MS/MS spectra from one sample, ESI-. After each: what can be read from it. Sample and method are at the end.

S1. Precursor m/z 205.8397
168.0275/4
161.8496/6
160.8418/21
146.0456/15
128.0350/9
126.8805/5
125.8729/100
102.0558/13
Reads as inorganic or metal-containing ion. (p = 0.80) The spectrum may be mixed. Elutes at 0.8 min. Energy setting: 35.

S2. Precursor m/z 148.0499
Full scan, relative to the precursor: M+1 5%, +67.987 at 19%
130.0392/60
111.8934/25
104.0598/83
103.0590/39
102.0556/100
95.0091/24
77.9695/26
Mass differences fit H2O to 130.0392, CO2 to 104.0598. Elutes at 0.8 min. Energy setting: 35.

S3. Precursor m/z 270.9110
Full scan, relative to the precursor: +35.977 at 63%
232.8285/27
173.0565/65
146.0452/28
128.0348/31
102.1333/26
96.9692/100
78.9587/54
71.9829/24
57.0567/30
Not annotated. Elutes at 0.8 min. Energy setting: 35.

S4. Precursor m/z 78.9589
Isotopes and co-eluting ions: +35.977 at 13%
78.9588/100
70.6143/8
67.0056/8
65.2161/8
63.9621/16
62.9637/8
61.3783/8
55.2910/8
Ion formula O3P-; adduct and structure open. May be an in-source fragment. Elutes at 0.8 min. Energy setting: 35.

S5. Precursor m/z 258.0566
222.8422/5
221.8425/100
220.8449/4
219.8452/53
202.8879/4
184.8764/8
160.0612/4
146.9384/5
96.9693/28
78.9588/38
Reads as inorganic or metal-containing ion. (p = 0.80) The spectrum may be mixed. Elutes at 0.8 min. Energy setting: 35.

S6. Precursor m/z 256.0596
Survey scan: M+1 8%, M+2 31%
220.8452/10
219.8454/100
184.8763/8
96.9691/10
Reads as inorganic or metal-containing ion. (p = 0.80). Elutes at 0.8 min. Energy setting: 35.

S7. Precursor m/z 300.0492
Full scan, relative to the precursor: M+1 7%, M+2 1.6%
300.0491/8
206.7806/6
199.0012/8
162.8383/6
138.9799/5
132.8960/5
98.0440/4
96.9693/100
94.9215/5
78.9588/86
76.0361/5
[M-H]- of C8H16NO9P; best candidate, uncertain: N-Acetyl-D-Glucosamine 6-Phosphate, CC(=O)NC1C(O)OC(COP(=O)(O)O)C(O)C1O. (p = 0.60). Elutes at 0.8 min. Energy setting: 35.
Candidates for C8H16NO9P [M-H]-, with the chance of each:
  N-Acetyl-D-Glucosamine 6-Phosphate, CC(=O)NC1C(O)OC(COP(=O)(O)O)C(O)C1O (60%)
  CC(=O)NC(C=O)C(O)C(O)C(O)COP(=O)(O)O (7%)
  none of these (33%)

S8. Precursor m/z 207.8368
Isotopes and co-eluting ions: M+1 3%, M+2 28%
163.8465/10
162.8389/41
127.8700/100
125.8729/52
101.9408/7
Reads as inorganic or metal-containing ion. (p = 0.80). Elutes at 0.8 min. Energy setting: 35.

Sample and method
Organism: Vibrio cholerae
Mass spectrometer: Thermo Fusion Orbitrap
Sample metadata: material: bacterial cells; strain: N16961 background; method: rp neg; genotype: wild type; sample source: Bacterial origin
Study: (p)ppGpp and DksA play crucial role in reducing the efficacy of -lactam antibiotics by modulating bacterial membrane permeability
